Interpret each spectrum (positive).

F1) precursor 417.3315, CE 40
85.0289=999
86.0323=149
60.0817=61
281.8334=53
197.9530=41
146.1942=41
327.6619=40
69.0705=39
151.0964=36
Small ions: 85.0289 C4H5O2+, 60.0817 C3H10N+. Often a marker: 85.0289 (the acylcarnitine marker); isomers are possible. Ranked ion formulas (unconfirmed): C22H45N2O5+ (score 0.32, explains 57%). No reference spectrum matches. It comes off at 61 s.

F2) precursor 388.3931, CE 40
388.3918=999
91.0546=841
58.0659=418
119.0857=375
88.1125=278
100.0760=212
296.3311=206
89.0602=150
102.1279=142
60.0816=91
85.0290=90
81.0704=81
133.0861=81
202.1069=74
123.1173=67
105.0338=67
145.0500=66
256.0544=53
Ranked ion formulas (unconfirmed): C27H50N+ (score 0.79, explains 60%). If C27H50N+: peaks explained: 119.0857 C9H11+, 91.0546 C7H7+, 88.1125 C5H14N+, 58.0659 C3H8N+. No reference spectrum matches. The spectrum may be mixed. It comes off at 52 s.

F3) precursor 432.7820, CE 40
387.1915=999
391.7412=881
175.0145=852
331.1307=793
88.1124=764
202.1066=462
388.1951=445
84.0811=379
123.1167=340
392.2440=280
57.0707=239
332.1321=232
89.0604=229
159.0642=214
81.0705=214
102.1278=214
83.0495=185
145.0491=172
Small ions: 123.1167 C9H15+, 89.0604 C4H9O2+, 88.1124 C5H14N+, 84.0811 C5H10N+, 57.0707 C4H9+. Often a marker: 89.0604 (polyethylene glycol unit), 84.0811 (lysine or pipecolate immonium); isomers are possible. No confident formula. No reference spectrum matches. The spectrum may be mixed. It comes off at 48 s.

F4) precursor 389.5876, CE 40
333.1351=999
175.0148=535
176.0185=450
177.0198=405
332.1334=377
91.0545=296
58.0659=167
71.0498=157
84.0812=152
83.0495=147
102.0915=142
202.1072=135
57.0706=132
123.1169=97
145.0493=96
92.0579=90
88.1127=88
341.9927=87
Small ions: 91.0545 C7H7+, 84.0812 C5H10N+, 71.0498 C4H7O+, 58.0659 C3H8N+, 57.0706 C4H9+. Often a marker: 91.0545 (benzyl or tropylium), 84.0812 (lysine or pipecolate immonium); isomers are possible. No confident formula. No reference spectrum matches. The spectrum may be mixed. It comes off at 45 s.

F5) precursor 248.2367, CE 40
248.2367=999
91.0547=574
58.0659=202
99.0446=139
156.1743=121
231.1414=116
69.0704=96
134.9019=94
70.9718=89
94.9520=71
Peaks explained: 156.1743 C10H22N+, 91.0547 C7H7+, 69.0704 C5H9+, 58.0659 C3H8N+. Likely Benzyl-dimethyl-octylammonium, CCCCCCCC[N+](C)(C)Cc1ccccc1 (C17H30N, [M]+). Class: Benzene and substituted derivatives. (p = 0.72). It comes off at 40 s.
Candidates for C17H30N [M]+, with the chance of each: Benzyl-dimethyl-octylammonium, CCCCCCCC[N+](C)(C)Cc1ccccc1 72% | other 28%

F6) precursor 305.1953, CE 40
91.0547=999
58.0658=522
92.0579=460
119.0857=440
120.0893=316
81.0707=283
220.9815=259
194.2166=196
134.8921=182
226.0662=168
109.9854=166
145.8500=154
Small ions: 119.0857 C9H11+, 91.0547 C7H7+, 81.0707 C6H9+, 58.0658 C3H8N+. Often a marker: 91.0547 (benzyl or tropylium); isomers are possible. No confident formula. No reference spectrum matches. The spectrum may be mixed. It comes off at 45 s.

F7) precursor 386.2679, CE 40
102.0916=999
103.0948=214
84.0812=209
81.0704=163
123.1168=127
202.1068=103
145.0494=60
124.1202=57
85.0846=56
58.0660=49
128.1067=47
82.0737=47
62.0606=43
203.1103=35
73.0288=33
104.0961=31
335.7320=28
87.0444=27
Small ions: 123.1168 C9H15+, 84.0812 C5H10N+, 81.0704 C6H9+. Often a marker: 84.0812 (lysine or pipecolate immonium); isomers are possible. Ranked ion formulas (unconfirmed): C24H36NO3+ (score 0.46, explains 61%). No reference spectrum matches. It comes off at 32 s.

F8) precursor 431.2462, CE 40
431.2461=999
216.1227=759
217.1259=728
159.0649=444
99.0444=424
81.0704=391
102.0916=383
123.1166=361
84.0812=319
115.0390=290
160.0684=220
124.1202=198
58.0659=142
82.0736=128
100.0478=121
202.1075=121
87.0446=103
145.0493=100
Likely COC(=O)CCC(=O)OCCN1C(C)(C)CC(OC(=O)CCC(=O)OC)CC1(C)C (C21H35NO8, [M+H]+). The selected precursor is its M+1 isotope peak. (p = 0.73). It comes off at 39 s.

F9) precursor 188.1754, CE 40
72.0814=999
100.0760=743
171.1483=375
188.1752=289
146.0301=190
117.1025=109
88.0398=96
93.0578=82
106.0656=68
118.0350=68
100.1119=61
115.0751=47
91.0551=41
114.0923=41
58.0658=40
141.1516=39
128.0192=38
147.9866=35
Peaks explained: 117.1025 C5H13N2O+, 100.0760 C5H10NO+, 72.0814 C4H10N+. [M+H]+ of C9H21N3O; best candidate, uncertain: N1-Acetylspermidine, CC(=O)NCCCNCCCCN. (p = 0.51) The spectrum may be mixed. It comes off at 41 s.
Candidates for C9H21N3O [M+H]+, with the chance of each: N1-Acetylspermidine, CC(=O)NCCCNCCCCN 51% | N8-Acetylspermidine, CC(=O)NCCCCNCCCN 6% | other 43%

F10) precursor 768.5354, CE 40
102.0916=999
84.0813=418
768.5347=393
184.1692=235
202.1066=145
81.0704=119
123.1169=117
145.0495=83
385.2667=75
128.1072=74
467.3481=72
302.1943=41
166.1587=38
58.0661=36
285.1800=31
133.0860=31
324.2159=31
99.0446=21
Best ion formula, uncertain: C42H70N7O6+. This ion alone may not settle the call. (p = 0.61). It comes off at 34 s.

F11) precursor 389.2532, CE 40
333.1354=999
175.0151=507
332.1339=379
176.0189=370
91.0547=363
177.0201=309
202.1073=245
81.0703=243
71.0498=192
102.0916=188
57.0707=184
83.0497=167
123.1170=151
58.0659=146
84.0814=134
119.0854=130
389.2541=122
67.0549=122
Small ions: 91.0547 C7H7+, 83.0497 C5H7O+, 81.0703 C6H9+, 71.0498 C4H7O+, 57.0707 C4H9+. Often a marker: 91.0547 (benzyl or tropylium); isomers are possible. No confident formula. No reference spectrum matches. It comes off at 44 s.

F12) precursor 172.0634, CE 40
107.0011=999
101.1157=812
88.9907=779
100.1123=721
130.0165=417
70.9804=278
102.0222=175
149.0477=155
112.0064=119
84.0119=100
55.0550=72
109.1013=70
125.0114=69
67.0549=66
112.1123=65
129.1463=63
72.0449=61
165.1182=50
Losses from the precursor: C3H6 to 130.0165. Small ions: 109.1013 C8H13+, 67.0549 C5H7+, 55.0550 C4H7+. No confident formula. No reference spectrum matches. It comes off at 42 s.

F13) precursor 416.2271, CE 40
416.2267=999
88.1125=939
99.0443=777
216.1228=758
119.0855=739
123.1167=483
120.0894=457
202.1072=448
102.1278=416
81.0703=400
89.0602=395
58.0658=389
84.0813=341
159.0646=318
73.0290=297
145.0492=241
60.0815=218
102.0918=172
C20H34NO8+; most likely C20H33NO8 as [M+H]+. No structure assigned. A better scan would help confirm this. (p = 0.91). It comes off at 38 s.
Candidates for C20H33NO8 [M+H]+, with the chance of each: COC(=O)CCC(=O)OCCN1C(C)(C)CC(OC(=O)CCC(=O)O)CC1(C)C (in silico) 17% | other 83%

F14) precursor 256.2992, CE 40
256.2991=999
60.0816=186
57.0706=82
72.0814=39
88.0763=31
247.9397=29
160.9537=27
Fragments: 72.0814 C4H10N+, 60.0816 C3H10N+, 57.0706 C4H9+. [M]+ of C17H38N; a weak lead is Trimethyltetradecylammonium, CCCCCCCCCCCCCC[N+](C)(C)C or something close to it. (p = 0.64). It comes off at 57 s.
Candidates for C17H38N [M]+, with the chance of each: Trimethyltetradecylammonium, CCCCCCCCCCCCCC[N+](C)(C)C 64% | other 36%

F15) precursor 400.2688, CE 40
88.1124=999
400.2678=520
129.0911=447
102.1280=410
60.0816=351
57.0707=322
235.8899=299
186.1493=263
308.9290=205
Best ion formula, uncertain: C21H38NO6+. A better scan would help confirm this. (p = 0.69). It comes off at 51 s.

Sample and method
Organism or sample type: Mus musculus
Mass spectrometer: Thermo Q Exactive Plus Orbitrap
Study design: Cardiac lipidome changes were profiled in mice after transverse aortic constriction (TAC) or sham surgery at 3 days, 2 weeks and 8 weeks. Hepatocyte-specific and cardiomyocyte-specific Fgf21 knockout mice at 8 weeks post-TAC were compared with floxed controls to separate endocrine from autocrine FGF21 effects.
Method: positive ion mode, reversed phase C18
Time: 3 days post-surgery
Material: heart
Genotype: Fgf21 floxed control (wild type)
Treatment: transverse aortic constriction
Data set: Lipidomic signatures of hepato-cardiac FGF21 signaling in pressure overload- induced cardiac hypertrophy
